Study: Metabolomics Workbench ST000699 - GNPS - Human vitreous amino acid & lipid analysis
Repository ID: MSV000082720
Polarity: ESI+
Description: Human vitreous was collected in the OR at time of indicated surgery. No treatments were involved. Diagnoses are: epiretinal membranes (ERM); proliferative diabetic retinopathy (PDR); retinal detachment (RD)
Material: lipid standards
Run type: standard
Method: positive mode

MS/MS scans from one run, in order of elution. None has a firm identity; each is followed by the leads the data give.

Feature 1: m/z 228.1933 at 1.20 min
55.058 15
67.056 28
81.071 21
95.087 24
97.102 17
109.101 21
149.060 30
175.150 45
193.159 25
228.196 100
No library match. No confident formula.

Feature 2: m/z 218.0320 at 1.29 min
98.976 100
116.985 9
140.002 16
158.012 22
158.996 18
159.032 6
Reads as calcium adduct ion (CaC6H12NO5+). Estimated probability 0.62.

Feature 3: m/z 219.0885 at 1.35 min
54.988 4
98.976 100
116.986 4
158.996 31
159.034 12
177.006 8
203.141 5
Reads as metal adduct ion. Estimated probability 0.71.

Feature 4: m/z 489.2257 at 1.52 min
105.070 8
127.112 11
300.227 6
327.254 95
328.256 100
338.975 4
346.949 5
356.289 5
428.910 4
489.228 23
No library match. No confident formula. Low-mass fragments fit 127.112 C8H15O+, 105.070 C8H9+.

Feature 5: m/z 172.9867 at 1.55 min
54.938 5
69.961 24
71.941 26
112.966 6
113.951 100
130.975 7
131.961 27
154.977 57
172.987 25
Reads as inorganic or metal-containing ion. Estimated probability 0.80.

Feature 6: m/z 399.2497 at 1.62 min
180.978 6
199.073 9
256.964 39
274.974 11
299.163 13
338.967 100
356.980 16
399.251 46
Fragments: 299.163 C12H28O6P+, 199.073 C6H16O5P+. Tentative composition C18H40O7P+. Some main peaks are unassigned, so the spectrum may be mixed.

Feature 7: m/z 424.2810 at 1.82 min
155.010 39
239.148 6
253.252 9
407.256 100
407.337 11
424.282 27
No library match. Ranked ion formulas (unconfirmed): C20H43NO6P+, score 0.82; C25H39NNaO3+, score 0.10. Under C20H43NO6P+: fragments: 407.256 C20H40O6P+, 253.252 C17H33O+, 155.010 C3H8O5P+. Losses from the precursor: NH3 to 407.256.

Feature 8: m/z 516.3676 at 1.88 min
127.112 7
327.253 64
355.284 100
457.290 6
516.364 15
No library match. Ranked ion formulas (unconfirmed): C31H50NO5+, score 0.87. Under C31H50NO5+: main product ions: 355.284 C21H39O4+, 327.253 C19H35O4+, 127.112 C8H15O+.

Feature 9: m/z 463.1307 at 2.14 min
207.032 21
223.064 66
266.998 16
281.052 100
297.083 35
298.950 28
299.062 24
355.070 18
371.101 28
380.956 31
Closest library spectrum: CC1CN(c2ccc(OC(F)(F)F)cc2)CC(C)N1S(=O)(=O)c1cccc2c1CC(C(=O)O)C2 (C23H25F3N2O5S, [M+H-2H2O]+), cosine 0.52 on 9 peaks; too weak to name it. No confident formula.

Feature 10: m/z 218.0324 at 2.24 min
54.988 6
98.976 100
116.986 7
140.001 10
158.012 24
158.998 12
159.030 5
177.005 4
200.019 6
Reads as calcium adduct ion (CaC6H12NO5+). Estimated probability 0.62.

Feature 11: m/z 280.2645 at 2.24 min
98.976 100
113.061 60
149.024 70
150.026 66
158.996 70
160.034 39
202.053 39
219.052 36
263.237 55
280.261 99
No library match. No confident formula.

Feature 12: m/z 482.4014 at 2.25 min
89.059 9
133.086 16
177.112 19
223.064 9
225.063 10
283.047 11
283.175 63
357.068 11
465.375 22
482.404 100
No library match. No confident formula. Losses from the precursor: NH3 to 465.375. Low-mass fragments fit 133.086 C6H13O3+, 89.059 C4H9O2+.

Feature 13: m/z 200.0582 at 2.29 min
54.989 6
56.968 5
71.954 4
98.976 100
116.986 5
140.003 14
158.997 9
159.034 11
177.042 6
Reads as calcium adduct ion (CaC7H14NO3+). Estimated probability 0.58.

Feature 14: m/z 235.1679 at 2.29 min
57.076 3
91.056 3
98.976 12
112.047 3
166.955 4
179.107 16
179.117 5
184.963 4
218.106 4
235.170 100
Tentative composition C15H23O2+. The call may need more than this one scan.

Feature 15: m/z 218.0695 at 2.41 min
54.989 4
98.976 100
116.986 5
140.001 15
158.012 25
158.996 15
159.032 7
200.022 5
Reads as calcium adduct ion (CaC7H16NO4+). Estimated probability 0.62.

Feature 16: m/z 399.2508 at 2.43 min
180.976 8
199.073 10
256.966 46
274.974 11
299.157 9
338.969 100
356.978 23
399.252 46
Tentative composition C18H40O7P+. Some main peaks are unassigned, so the spectrum may be mixed.

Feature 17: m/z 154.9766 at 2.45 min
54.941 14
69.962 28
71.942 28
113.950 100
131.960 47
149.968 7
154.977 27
Reads as inorganic or metal-containing ion. Estimated probability 0.80.

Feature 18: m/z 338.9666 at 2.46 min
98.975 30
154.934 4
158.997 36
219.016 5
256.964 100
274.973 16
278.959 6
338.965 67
Reads as inorganic or metal-containing ion. Estimated probability 0.80.

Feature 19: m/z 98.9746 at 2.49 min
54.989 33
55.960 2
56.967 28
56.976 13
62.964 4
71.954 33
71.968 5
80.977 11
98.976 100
Reads as inorganic or metal-containing ion. Estimated probability 0.80.

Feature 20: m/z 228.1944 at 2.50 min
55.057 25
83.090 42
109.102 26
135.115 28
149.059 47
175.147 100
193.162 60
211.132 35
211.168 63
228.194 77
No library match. No confident formula. Losses from the precursor: NH3 to 211.168.

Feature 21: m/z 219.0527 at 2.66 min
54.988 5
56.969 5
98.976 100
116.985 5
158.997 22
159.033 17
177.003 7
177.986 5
Reads as metal adduct ion. Estimated probability 0.60.

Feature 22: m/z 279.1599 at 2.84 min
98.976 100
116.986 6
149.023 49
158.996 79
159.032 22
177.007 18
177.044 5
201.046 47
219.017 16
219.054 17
Reads as calcium adduct ion (CaC10H27N2O4+). Estimated probability 0.73.

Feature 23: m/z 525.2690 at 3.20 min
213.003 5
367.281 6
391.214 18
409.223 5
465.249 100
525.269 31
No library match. Ranked ion formulas (unconfirmed): C24H43N2NaO7P+, score 0.08. Losses from the precursor: C2H4O2 to 465.249.

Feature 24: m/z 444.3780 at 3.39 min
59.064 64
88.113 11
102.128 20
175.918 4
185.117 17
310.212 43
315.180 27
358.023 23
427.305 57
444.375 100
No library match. No confident formula. Low-mass fragments fit 102.128 C6H16N+, 88.113 C5H14N+.

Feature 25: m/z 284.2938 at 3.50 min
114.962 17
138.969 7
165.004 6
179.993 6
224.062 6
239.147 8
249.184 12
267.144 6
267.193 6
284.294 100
Tentative composition C18H38NO+.

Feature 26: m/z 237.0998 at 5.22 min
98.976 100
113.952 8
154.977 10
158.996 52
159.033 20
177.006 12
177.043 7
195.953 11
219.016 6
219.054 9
Reads as calcium adduct ion (CaC9H20NO2Na+). Estimated probability 0.69.

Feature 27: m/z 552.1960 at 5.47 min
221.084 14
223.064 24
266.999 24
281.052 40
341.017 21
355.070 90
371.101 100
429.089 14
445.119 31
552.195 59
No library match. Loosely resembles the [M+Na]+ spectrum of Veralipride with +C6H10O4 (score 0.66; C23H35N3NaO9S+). No confident formula.

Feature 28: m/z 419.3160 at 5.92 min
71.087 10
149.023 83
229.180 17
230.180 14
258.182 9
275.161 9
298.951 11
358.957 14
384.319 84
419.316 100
Peaks explained: 229.180 C13H25O3+, 149.023 C8H5O3+. Ion C26H43O4+, likely [M+H]+ of C26H42O4; structure open.

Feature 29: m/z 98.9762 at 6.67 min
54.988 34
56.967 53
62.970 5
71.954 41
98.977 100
Reads as inorganic or metal-containing ion. Estimated probability 0.80.

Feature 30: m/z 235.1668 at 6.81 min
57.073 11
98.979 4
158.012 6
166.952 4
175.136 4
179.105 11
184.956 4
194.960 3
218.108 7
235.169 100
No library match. No confident formula. Losses from the precursor: C4H8 to 179.105.

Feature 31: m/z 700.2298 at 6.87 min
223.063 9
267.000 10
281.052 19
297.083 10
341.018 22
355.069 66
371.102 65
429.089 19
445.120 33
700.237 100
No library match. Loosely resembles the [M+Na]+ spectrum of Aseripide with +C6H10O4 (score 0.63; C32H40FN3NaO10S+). No confident formula.

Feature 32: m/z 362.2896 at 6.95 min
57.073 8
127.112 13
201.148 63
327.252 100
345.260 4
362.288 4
Main product ions: 327.252 C19H35O4+, 201.148 C11H21O3+, 127.112 C8H15O+. Ion C19H40NO5+, likely [M+NH4]+ of C19H36O5; structure open. Class: Glycerolipids. Estimated probability 0.99.

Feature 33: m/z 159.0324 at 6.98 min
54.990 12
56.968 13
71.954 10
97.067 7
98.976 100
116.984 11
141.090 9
Reads as inorganic or metal-containing ion. Estimated probability 0.80.

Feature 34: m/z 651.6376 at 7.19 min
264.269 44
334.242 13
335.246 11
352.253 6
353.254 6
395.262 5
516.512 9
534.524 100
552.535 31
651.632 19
Peaks explained: 552.535 C35H70NO3+, 534.524 C35H68NO2+, 264.269 C18H34N+. Likely the lipid Cer 41:2;O2 (C41H79NO3, [M+NH4]+). Estimated probability 0.89.
